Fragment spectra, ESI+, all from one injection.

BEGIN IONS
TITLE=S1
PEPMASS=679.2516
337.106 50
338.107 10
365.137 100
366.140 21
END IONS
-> Tentative formulas, best first: C40H39O10+, score 0.14. RT = 6.9 min

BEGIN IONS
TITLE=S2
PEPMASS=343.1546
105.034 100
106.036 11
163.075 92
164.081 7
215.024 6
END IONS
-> Peaks explained: 163.075 C10H11O2+, 105.034 C7H5O+. [M+H]+ of C20H22O5; best candidate, uncertain: Di(propylene glycol) dibenzoate, CC(COCC(C)OC(=O)c1ccccc1)OC(=O)c1ccccc1. Class: Benzene and substituted derivatives. RT = 7.1 min.
Possible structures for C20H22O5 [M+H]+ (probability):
  Di(propylene glycol) dibenzoate, CC(COCC(C)OC(=O)c1ccccc1)OC(=O)c1ccccc1, p=0.60
  2-(2-benzoyloxypropoxy)propyl benzoate, CC(COC(=O)c1ccccc1)OCC(C)OC(=O)c1ccccc1, p=0.11
  3-(3-benzoyloxypropoxy)propyl benzoate, O=C(OCCCOCCCOC(=O)c1ccccc1)c1ccccc1, p=0.10
  2-(1-benzoyloxypropan-2-yloxy)propyl benzoate, CC(COC(=O)c1ccccc1)OC(C)COC(=O)c1ccccc1, p=0.09
  other, p=0.10

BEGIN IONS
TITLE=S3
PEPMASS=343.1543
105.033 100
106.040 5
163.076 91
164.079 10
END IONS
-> Peaks explained: 163.076 C10H11O2+, 105.033 C7H5O+. [M+H]+ of C20H22O5; best candidate, uncertain: Di(propylene glycol) dibenzoate, CC(COCC(C)OC(=O)c1ccccc1)OC(=O)c1ccccc1. Class: Benzene and substituted derivatives. RT = 7.6 min.
Possible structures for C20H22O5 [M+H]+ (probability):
  Di(propylene glycol) dibenzoate, CC(COCC(C)OC(=O)c1ccccc1)OC(=O)c1ccccc1, p=0.61
  2-(2-benzoyloxypropoxy)propyl benzoate, CC(COC(=O)c1ccccc1)OCC(C)OC(=O)c1ccccc1, p=0.11
  3-(3-benzoyloxypropoxy)propyl benzoate, O=C(OCCCOCCCOC(=O)c1ccccc1)c1ccccc1, p=0.10
  2-(1-benzoyloxypropan-2-yloxy)propyl benzoate, CC(COC(=O)c1ccccc1)OC(C)COC(=O)c1ccccc1, p=0.09
  other, p=0.09

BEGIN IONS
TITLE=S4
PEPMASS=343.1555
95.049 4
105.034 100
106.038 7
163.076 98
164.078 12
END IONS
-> Main product ions: 163.076 C10H11O2+, 105.034 C7H5O+, 95.049 C6H7O+. [M+H]+ of C20H22O5; best candidate, uncertain: Di(propylene glycol) dibenzoate, CC(COCC(C)OC(=O)c1ccccc1)OC(=O)c1ccccc1. Class: Benzene and substituted derivatives. RT = 8.1 min.
Possible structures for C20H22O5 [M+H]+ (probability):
  Di(propylene glycol) dibenzoate, CC(COCC(C)OC(=O)c1ccccc1)OC(=O)c1ccccc1, p=0.61
  2-(2-benzoyloxypropoxy)propyl benzoate, CC(COC(=O)c1ccccc1)OCC(C)OC(=O)c1ccccc1, p=0.11
  3-(3-benzoyloxypropoxy)propyl benzoate, O=C(OCCCOCCCOC(=O)c1ccccc1)c1ccccc1, p=0.10
  2-(1-benzoyloxypropan-2-yloxy)propyl benzoate, CC(COC(=O)c1ccccc1)OC(C)COC(=O)c1ccccc1, p=0.09
  other, p=0.09

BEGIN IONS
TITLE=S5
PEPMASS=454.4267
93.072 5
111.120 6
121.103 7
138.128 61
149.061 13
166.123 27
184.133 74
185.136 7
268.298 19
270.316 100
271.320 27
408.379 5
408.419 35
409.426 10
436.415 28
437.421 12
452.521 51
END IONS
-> Mass differences fit H2O to 436.415, CH2O2 to 408.419. Tentatively 10-(octadecylamino)-10-oxodecanoic acid, CCCCCCCCCCCCCCCCCCNC(=O)CCCCCCCCC(=O)O or a related isomer (C28H55NO3, [M+H]+). Class: Fatty Acyls. A better scan would help confirm this. RT = 9.2 min.
Possible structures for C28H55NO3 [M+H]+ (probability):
  10-(octadecylamino)-10-oxodecanoic acid, CCCCCCCCCCCCCCCCCCNC(=O)CCCCCCCCC(=O)O, p=0.63
  other, p=0.37

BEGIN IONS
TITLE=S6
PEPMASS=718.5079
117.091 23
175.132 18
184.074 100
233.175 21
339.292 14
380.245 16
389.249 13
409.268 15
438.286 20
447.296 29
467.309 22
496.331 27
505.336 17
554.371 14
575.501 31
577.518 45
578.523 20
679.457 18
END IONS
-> Not annotated. RT = 9.2 min

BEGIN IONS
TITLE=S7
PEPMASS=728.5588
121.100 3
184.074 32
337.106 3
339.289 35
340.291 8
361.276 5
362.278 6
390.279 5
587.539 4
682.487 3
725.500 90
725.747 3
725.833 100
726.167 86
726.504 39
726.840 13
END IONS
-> Peaks explained: 339.289 C21H39O3+, 184.074 C5H15NO4P+. Best ion formula, uncertain: C41H79NO7P+. Much of the strong signal is not assigned to this ion. RT = 9.4 min

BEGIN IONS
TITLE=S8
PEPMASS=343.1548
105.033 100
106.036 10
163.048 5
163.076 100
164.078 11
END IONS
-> Assigned ions: 163.076 C10H11O2+, 105.033 C7H5O+. [M+H]+ of C20H22O5; best candidate, uncertain: Di(propylene glycol) dibenzoate, CC(COCC(C)OC(=O)c1ccccc1)OC(=O)c1ccccc1. Class: Benzene and substituted derivatives. RT = 9.4 min.
Possible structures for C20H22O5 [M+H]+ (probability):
  Di(propylene glycol) dibenzoate, CC(COCC(C)OC(=O)c1ccccc1)OC(=O)c1ccccc1, p=0.61
  2-(2-benzoyloxypropoxy)propyl benzoate, CC(COC(=O)c1ccccc1)OCC(C)OC(=O)c1ccccc1, p=0.11
  3-(3-benzoyloxypropoxy)propyl benzoate, O=C(OCCCOCCCOC(=O)c1ccccc1)c1ccccc1, p=0.10
  2-(1-benzoyloxypropan-2-yloxy)propyl benzoate, CC(COC(=O)c1ccccc1)OC(C)COC(=O)c1ccccc1, p=0.09
  other, p=0.09

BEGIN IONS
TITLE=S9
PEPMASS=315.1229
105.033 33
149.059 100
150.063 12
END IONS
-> Fragments: 149.059 C9H9O2+, 105.033 C7H5O+. Likely Diethylene glycol dibenzoate, O=C(OCCOCCOC(=O)c1ccccc1)c1ccccc1 or a close isomer (C18H18O5, [M+H]+). RT = 9.5 min.
Possible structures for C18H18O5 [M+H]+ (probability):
  Diethylene glycol dibenzoate, O=C(OCCOCCOC(=O)c1ccccc1)c1ccccc1, p=0.42
  other, p=0.58

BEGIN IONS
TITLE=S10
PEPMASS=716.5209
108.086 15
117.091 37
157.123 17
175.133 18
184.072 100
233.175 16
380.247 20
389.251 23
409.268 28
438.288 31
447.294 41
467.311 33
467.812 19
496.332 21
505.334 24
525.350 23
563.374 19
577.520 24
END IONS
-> Assigned ions: 184.072 C5H15NO4P+, 117.091 C6H13O2+. Best ion formula, uncertain: C39H75NO8P+. RT = 9.6 min

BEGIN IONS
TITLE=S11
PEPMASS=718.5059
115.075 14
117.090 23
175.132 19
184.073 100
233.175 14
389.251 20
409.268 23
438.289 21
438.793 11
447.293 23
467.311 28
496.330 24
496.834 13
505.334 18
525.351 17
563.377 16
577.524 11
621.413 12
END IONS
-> Tentative formulas, best first: C38H73NO9P+, score 0.09. RT = 9.7 min

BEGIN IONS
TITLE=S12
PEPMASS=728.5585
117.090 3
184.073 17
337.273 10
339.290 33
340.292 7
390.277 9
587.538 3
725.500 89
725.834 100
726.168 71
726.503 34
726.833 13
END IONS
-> Peaks explained: 339.290 C21H39O3+, 337.273 C21H37O3+, 184.073 C5H15NO4P+. Best ion formula, uncertain: C41H79NO7P+. Much of the strong signal is not assigned to this ion. RT = 9.7 min

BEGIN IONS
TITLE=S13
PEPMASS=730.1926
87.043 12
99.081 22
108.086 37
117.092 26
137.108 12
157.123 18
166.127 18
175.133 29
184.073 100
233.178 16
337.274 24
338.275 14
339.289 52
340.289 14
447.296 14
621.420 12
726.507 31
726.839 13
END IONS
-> By mass alone: 137.108 C8H13N2+, 87.043 C4H7O2+. RT = 9.9 min

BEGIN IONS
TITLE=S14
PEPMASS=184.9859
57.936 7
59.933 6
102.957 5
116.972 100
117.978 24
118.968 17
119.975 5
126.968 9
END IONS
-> Likely inorganic or metal-containing ion. RT = 10.0 min

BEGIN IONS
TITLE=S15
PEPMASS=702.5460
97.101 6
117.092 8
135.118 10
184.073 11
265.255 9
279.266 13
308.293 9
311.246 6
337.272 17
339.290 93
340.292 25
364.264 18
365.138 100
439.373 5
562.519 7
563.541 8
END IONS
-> Fragment formulas: 339.290 C21H39O3+, 337.272 C21H37O3+, 279.266 C19H35O+, 265.255 C18H33O+, 184.073 C5H15NO4P+, 135.118 C10H15+. Ion formula C39H77NO7P+; adduct and structure open. Class: Glycerophospholipids. RT = 10.1 min

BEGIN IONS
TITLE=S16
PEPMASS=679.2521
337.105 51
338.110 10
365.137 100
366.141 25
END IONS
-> Tentative formulas, best first: C40H39O10+, score 0.15. RT = 10.1 min

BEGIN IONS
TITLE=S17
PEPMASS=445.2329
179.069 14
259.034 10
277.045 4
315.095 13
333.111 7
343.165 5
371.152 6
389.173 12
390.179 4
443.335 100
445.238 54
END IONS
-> Mass differences fit C4H8 to 389.173. Assigned ions: 389.173 C16H31NaO7P+, 333.111 C12H23NaO7P+, 315.095 C12H21NaO6P+, 277.045 C8H15NaO7P+, 259.034 C8H13NaO6P+. Best ion formula, uncertain: C20H39NaO7P+. RT = 10.4 min

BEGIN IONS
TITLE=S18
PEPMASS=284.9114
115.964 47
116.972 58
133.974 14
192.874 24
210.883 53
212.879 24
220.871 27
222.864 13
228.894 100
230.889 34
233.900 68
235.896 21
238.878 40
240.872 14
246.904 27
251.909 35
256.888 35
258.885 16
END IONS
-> Likely inorganic or metal-containing ion. RT = 10.4 min

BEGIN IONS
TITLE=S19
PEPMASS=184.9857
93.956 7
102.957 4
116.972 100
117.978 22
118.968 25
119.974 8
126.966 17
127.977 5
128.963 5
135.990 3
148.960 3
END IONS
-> Likely inorganic or metal-containing ion. RT = 10.5 min

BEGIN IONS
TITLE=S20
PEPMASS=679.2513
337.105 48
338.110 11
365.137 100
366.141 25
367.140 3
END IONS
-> Tentative formulas, best first: C40H39O10+, score 0.14. RT = 10.7 min

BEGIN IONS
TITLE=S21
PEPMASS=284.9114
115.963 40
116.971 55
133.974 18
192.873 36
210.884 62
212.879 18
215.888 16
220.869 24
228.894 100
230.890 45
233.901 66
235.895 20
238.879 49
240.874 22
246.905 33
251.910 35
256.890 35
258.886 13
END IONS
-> Likely inorganic or metal-containing ion. RT = 10.8 min

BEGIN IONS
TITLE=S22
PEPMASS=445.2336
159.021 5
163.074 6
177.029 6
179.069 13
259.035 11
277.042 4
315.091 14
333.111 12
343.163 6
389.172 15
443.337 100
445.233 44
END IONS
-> Mass differences fit C4H8 to 389.172. Assigned ions: 389.172 C16H31NaO7P+, 343.163 C15H29NaO5P+, 333.111 C12H23NaO7P+, 277.042 C8H15NaO7P+, 259.035 C8H13NaO6P+, 177.029 C4H11NaO4P+. Best ion formula, uncertain: C20H39NaO7P+. RT = 10.9 min

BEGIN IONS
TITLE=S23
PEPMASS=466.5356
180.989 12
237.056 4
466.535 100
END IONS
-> Best ion formula, uncertain: C32H68N+. RT = 11.0 min

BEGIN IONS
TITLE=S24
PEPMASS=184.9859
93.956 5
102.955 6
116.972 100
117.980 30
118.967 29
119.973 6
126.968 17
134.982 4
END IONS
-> Likely inorganic or metal-containing ion. RT = 11.1 min

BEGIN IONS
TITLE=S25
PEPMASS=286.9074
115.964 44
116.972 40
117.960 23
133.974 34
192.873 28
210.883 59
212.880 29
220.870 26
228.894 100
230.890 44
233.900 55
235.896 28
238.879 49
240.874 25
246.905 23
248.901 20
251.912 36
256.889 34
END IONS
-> Likely inorganic or metal-containing ion. RT = 11.1 min

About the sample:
Source: Homo sapiens
Acquired on: maXis
Study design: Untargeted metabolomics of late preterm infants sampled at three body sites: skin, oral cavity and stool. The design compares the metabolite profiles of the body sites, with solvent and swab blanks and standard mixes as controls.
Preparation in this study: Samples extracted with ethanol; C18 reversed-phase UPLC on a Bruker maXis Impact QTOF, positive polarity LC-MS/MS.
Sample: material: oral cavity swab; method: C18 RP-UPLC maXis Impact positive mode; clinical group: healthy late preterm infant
